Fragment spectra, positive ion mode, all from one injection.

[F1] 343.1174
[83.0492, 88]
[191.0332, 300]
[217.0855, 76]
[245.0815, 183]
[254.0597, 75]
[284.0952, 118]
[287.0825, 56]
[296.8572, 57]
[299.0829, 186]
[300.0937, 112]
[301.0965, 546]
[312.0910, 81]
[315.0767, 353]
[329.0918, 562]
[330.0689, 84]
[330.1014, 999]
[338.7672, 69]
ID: The ion is C19H19O6+. This scan alone may not settle the call. Some main peaks are unassigned, so the spectrum may be mixed. Eluted at 6.1 min.

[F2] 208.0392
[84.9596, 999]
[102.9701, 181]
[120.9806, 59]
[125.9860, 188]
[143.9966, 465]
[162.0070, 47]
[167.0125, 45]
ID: Reads as calcium adduct ion (CaC7H10N3O2+). (p = 0.80). Eluted at 6.1 min.

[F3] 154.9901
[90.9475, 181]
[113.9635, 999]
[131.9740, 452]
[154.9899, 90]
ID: Reads as inorganic or metal-containing ion. (p = 0.80). Eluted at 6.1 min.

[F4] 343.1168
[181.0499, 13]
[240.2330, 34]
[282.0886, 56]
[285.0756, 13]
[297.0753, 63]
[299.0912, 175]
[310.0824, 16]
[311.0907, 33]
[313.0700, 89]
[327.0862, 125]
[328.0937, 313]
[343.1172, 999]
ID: Ion C19H19O6+, likely [M+H]+ of C19H18O6; structure open. Likely class: Flavonoids. (p = 0.97). Eluted at 6.2 min.
Structure candidates for C19H18O6 [M+H]+, most likely first: zapotin, COc1cccc(OC)c1-c1cc(=O)c2c(OC)c(OC)ccc2o1, p=0.11; something else, p=0.89
Peak formulas, by exact mass: 343.1172: C19H19O6+ precursor; 328.0937: C18H16O6+•; 327.0862: C18H15O6+ (CH4 lost); 313.0700: C17H13O6+ (C2H6 lost); 311.0907: C18H15O5+ (CH4O lost); 299.0912: C17H15O5+ (C2H4O lost); 297.0753: C17H13O5+ (C2H6O lost); 285.0756: C16H13O5+ (C3H6O lost); 282.0886: C17H14O4+•; 181.0499: C9H9O4+ (C10H10O2 lost)

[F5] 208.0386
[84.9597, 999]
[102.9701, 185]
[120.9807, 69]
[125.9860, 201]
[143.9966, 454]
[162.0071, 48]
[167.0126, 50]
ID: Reads as calcium adduct ion (CaC7H10N3O2+). (p = 0.80). Eluted at 6.2 min.

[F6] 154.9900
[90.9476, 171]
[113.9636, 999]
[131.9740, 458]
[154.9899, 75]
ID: Reads as inorganic or metal-containing ion. (p = 0.80). Eluted at 6.2 min.

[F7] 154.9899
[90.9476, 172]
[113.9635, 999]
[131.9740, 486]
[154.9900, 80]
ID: Reads as inorganic or metal-containing ion. (p = 0.80). Eluted at 6.3 min.

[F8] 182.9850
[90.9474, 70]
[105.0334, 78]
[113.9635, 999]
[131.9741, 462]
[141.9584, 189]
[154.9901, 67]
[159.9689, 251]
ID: Reads as inorganic or metal-containing ion. (p = 0.80). Eluted at 6.4 min.

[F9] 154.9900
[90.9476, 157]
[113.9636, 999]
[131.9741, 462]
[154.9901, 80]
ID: Reads as inorganic or metal-containing ion. (p = 0.80). Eluted at 6.5 min.

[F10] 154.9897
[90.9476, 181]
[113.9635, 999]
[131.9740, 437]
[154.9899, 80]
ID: Reads as inorganic or metal-containing ion. (p = 0.80). Eluted at 6.6 min.

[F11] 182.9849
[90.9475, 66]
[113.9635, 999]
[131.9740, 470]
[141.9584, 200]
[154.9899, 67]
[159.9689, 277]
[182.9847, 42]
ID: Reads as inorganic or metal-containing ion. (p = 0.80). Eluted at 6.7 min.

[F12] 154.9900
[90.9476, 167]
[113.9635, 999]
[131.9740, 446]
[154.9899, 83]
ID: Reads as inorganic or metal-containing ion. (p = 0.80). Eluted at 6.7 min.

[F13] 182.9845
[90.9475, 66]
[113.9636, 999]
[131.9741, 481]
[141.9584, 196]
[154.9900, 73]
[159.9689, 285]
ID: Reads as inorganic or metal-containing ion. (p = 0.80). Eluted at 6.8 min.

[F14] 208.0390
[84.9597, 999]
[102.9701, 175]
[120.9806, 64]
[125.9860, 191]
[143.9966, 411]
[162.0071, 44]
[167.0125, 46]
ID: Reads as inorganic or metal-containing ion. (p = 0.80). Eluted at 6.8 min.

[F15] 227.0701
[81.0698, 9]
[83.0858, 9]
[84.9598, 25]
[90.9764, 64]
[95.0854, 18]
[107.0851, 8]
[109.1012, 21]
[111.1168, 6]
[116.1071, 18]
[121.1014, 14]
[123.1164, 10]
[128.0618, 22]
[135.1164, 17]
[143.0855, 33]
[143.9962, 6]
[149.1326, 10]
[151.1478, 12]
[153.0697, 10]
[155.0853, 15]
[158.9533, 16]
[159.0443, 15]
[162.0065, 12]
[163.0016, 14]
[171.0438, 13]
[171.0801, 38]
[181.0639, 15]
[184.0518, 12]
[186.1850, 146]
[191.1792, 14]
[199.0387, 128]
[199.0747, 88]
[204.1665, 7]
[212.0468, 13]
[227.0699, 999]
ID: Ion C14H11O3+, likely [M+H]+ of C14H10O3; structure open. (p = 0.76). Eluted at 6.8 min.
Peak formulas, by exact mass: 227.0699: C14H11O3+ precursor; 199.0747: C13H11O2+ (CO lost); 199.0387: C12H7O3+ (C2H4 lost); 181.0639: C13H9O+ (CH2O2 lost); 171.0801: C12H11O+ (C2O2 lost); 171.0438: C11H7O2+ (C3H4O lost); 159.0443: C10H7O2+ (C4H4O lost); 155.0853: C12H11+ (C2O3 lost); 153.0697: C12H9+ (C2H2O3 lost); 143.0855: C11H11+ (C3O3 lost); 128.0618: C10H8+•

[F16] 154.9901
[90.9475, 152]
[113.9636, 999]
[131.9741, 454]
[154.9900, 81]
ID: Reads as inorganic or metal-containing ion. (p = 0.80). Eluted at 6.8 min.

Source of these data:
Mass spectrometer: Q Exactive
Study design: A natural product standard mixture of about 300 compounds was analysed by LC-MS/MS with post-column infusion of sodium acetate, ammonium acetate or water as control. The design tests whether adduct ion abundances respond to the infused salt, validating ion identity molecular networking.
Run details: treatment: post-column water (control); material: NIH natural product standard mixture
Title: IIN - NIH Natural Products Post-Column Salt-Addition
Keywords: NIH Natural Product Library, MS/MS, Salt Adducts, Ion Identity Networking
MassIVE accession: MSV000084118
